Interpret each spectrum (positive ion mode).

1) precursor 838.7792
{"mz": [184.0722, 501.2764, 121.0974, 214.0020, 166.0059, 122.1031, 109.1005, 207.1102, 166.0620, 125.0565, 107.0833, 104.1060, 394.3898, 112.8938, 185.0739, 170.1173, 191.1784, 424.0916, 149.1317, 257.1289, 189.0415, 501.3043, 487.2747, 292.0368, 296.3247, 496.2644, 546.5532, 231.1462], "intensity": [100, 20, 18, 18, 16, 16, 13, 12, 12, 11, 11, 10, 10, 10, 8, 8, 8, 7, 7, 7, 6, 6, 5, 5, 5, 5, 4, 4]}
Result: Fragments with one fitting formula: 149.1317 C11H17+, 109.1005 C8H13+, 104.1060 C5H14NO+. Retention 868 s. CE 65.

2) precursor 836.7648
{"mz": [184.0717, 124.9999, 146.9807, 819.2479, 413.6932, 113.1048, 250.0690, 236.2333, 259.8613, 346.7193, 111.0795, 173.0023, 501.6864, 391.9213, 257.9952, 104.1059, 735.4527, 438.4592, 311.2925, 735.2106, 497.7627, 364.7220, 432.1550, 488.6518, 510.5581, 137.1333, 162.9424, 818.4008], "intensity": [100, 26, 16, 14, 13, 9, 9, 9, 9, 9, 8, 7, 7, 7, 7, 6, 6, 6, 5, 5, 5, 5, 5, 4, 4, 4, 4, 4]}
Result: Fragments with one fitting formula: 111.0795 C7H11O+, 104.1059 C5H14NO+. Retention 801 s. CE 64.

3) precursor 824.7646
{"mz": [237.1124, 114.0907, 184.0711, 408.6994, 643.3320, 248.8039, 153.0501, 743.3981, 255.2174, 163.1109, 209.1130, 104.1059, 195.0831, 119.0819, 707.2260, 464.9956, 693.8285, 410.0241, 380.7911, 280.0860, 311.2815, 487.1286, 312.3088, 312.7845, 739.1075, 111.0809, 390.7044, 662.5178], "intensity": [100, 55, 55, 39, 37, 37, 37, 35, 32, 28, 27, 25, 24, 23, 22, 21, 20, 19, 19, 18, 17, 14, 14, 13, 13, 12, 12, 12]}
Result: Fragments with one fitting formula: 163.1109 C11H15O+, 114.0907 C6H12NO+, 104.1059 C5H14NO+. Retention 802 s. CE 64.

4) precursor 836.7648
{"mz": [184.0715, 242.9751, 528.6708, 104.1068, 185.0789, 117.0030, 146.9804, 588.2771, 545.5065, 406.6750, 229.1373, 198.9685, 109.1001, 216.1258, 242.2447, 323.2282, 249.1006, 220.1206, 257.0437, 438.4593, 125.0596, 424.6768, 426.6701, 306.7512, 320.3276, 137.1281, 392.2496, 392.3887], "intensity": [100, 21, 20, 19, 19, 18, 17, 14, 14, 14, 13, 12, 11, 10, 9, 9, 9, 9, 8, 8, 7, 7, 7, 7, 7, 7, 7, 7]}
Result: Fragments with one fitting formula: 109.1001 C8H13+, 104.1068 C5H14NO+. Retention 859 s. CE 64.

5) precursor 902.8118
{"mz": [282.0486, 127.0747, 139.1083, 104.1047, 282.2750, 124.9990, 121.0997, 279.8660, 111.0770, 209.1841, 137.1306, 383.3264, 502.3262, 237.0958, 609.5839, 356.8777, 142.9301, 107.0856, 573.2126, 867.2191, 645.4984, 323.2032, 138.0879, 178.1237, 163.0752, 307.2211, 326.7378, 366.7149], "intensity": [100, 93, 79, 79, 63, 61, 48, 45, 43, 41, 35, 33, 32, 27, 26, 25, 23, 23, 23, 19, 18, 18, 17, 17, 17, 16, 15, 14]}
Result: Tentative composition C57H108NO6+. A better scan would help confirm this. Some main peaks are unassigned, so the spectrum may be mixed. Retention 790 s. CE 70.

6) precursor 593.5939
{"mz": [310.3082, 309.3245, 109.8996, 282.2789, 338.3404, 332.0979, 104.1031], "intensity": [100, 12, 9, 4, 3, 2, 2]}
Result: Tentative composition C38H77N2O2+. This spectrum alone may not be enough to confirm it. (p = 0.62). Retention 818 s. CE 45.
Fragment ions: 309.3245 C20H41N2+; 310.3082 C20H40NO+
Ranked candidates for C38H76N2O2 [M+H]+: CCCCCCCCCCCCCCCCCC(=O)NCCNC(=O)CCCCCCCCCCCCCCCCC, p=0.36; none of these, p=0.64

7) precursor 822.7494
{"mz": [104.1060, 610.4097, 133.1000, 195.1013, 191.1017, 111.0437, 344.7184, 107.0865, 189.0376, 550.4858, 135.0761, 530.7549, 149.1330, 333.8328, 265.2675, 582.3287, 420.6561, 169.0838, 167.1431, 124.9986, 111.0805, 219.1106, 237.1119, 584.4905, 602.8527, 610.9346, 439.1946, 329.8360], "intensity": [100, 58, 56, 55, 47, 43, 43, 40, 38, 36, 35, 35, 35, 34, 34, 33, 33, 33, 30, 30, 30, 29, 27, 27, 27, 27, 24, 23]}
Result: Tentative composition C51H100NO6+. Retention 795 s. CE 63.

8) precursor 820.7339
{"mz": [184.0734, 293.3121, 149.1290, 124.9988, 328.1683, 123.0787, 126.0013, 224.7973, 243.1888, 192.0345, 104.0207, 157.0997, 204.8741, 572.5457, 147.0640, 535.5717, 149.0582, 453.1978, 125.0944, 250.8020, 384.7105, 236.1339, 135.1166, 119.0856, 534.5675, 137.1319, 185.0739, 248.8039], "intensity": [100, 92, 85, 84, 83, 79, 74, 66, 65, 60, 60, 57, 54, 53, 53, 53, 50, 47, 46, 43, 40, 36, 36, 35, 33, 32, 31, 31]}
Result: Fragments with one fitting formula: 157.0997 C12H13+, 137.1319 C10H17+, 135.1166 C10H15+. Retention 827 s. CE 63.

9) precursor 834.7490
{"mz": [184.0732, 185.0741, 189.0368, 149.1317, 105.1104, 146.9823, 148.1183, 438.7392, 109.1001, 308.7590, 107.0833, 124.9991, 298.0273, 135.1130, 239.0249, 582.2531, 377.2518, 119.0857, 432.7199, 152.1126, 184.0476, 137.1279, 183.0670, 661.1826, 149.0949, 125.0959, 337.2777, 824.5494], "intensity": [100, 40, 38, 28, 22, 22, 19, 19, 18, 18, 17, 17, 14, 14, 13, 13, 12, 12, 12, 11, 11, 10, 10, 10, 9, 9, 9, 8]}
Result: Fragments with one fitting formula: 149.1317 C11H17+, 149.0949 C10H13O+, 125.0959 C8H13O+, 109.1001 C8H13+. Retention 828 s. CE 64.

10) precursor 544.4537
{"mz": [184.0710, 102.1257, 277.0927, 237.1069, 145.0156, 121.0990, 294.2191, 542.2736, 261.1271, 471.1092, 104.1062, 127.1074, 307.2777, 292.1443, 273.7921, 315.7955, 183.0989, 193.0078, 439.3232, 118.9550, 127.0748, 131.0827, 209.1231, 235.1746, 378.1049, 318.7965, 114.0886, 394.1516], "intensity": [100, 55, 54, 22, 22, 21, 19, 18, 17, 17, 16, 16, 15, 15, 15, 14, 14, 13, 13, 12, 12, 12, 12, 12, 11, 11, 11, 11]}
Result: Fragments with one fitting formula: 127.0748 C7H11O2+, 104.1062 C5H14NO+. Retention 827 s. CE 41.

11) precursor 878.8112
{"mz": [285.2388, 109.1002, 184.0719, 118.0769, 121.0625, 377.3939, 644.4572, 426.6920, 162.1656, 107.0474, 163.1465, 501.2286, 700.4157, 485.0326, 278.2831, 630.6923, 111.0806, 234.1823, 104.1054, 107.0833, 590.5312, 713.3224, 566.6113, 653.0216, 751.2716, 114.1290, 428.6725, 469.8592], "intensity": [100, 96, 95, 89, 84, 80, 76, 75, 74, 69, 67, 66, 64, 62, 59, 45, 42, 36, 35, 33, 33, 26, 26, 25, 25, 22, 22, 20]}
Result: Fragments with one fitting formula: 163.1465 C12H19+, 109.1002 C8H13+. Retention 835 s. CE 68.

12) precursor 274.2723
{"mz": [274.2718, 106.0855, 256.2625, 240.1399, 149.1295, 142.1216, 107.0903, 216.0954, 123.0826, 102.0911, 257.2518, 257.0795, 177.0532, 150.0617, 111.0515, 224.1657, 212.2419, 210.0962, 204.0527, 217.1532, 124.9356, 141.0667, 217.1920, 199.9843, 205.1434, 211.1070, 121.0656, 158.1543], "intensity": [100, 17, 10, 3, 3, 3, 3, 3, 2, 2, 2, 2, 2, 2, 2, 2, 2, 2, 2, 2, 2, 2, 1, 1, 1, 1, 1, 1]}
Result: Tentative composition C16H36NO2+. (p = 0.87). Retention 826 s. CE 19.
Fragment ions: 102.0911 C5H12NO+ (loss of C11H24O); 106.0855 C4H12NO2+ (loss of C12H24); 142.1216 C8H16NO+ (loss of C8H20O); 256.2625 C16H34NO+ (loss of H2O); 274.2718 precursor
Ranked candidates: Palmitic acid, CCCCCCCCCCCCCCCC(=O)O as [M+NH4]+, p=0.25; Lauryldiethanolamine, CCCCCCCCCCCCN(CCO)CCO as [M+H]+, p=0.07; Methyl pentadecanoate, CCCCCCCCCCCCCCC(=O)OC as [M+NH4]+, p=0.05; none of these, p=0.63

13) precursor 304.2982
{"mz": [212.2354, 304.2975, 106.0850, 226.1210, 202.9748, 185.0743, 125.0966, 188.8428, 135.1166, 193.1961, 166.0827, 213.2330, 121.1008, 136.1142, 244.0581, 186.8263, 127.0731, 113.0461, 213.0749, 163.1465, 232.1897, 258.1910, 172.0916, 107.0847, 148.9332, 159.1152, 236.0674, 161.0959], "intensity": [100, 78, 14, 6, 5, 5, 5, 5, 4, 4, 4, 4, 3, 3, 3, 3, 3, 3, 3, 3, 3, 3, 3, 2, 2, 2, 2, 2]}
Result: Tentatively Benzododecinium, CCCCCCCCCCCC[N+](C)(C)Cc1ccccc1 or a related isomer (C21H38N, [M]+). (p = 0.57). Retention 825 s. CE 22.
Fragment ions: 135.1166 C10H15+ (loss of C11H23N); 212.2354 C14H30N+ (loss of C7H8); 304.2975 precursor
Ranked candidates for C21H38N [M]+: Benzododecinium, CCCCCCCCCCCC[N+](C)(C)Cc1ccccc1, p=0.57; none of these, p=0.43

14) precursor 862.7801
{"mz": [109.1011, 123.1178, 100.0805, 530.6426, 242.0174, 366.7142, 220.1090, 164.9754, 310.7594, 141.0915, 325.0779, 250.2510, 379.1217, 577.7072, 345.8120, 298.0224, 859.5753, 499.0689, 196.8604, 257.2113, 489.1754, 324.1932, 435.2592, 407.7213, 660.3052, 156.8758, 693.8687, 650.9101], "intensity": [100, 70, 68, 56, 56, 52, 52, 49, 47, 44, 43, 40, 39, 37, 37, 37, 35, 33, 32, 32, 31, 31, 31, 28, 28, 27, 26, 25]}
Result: Tentative composition C54H104NO6+. Some main peaks are unassigned, so the spectrum may be mixed. Retention 868 s. CE 67.

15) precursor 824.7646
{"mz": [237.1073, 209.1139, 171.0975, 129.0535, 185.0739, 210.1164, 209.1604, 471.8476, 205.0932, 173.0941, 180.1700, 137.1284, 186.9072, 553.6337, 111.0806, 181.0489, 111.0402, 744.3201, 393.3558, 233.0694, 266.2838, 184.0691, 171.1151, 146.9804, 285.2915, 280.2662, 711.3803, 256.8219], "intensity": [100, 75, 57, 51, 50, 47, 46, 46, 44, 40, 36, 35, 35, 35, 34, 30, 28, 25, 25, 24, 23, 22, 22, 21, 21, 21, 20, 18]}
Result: Tentative composition C51H102NO6+. Some main peaks are unassigned, so the spectrum may be mixed. Retention 860 s. CE 64.

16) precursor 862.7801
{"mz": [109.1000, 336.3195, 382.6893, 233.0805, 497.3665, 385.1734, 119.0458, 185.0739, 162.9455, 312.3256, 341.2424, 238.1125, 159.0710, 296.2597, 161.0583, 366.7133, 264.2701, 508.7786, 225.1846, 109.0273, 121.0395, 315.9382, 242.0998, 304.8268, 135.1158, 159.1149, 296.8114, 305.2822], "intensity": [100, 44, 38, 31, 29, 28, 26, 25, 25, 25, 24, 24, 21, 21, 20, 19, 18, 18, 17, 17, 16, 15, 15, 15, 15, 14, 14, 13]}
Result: Tentative composition C54H104NO6+. Some main peaks are unassigned, so the spectrum may be mixed. Retention 844 s. CE 67.

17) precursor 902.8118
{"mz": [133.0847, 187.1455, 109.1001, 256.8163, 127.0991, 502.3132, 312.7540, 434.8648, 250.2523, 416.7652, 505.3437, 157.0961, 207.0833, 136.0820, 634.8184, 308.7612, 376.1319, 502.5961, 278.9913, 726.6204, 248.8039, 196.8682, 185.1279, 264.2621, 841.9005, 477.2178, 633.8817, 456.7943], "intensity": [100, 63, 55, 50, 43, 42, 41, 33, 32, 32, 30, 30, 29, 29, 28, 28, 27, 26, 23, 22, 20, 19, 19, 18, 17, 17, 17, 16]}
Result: Tentative composition C57H108NO6+. Some main peaks are unassigned, so the spectrum may be mixed. Retention 872 s. CE 70.

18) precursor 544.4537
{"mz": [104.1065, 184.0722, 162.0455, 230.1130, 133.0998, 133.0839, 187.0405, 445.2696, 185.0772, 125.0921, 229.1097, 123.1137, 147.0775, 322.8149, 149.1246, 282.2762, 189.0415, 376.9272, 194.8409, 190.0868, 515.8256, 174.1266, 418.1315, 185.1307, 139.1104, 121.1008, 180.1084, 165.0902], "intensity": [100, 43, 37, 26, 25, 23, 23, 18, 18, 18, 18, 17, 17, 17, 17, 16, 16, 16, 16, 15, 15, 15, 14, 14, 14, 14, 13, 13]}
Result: Fragments with one fitting formula: 174.1266 C12H16N+, 165.0902 C10H13O2+, 133.0998 C10H13+, 121.1008 C9H13+, 104.1065 C5H14NO+. Retention 876 s. CE 41.

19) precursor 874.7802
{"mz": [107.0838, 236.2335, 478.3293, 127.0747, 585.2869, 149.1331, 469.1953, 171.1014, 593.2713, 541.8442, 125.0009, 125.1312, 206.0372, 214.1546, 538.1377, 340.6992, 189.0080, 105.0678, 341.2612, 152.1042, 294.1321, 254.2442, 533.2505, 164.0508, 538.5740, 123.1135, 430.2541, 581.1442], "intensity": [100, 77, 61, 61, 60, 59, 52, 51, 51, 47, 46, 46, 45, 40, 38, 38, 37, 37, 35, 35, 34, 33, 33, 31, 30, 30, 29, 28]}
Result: Fragments with one fitting formula: 127.0747 C7H11O2+, 125.1312 C9H17+. Retention 877 s. CE 68.

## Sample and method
Species: Homo sapiens
Acquired on: Agilent 6550 QTOF
Sample: material: follicular fluid; method: RPLC positive mode; clinical group: unexplained infertility; sample source: Follicular fluid; fertility status: UI
Dataset: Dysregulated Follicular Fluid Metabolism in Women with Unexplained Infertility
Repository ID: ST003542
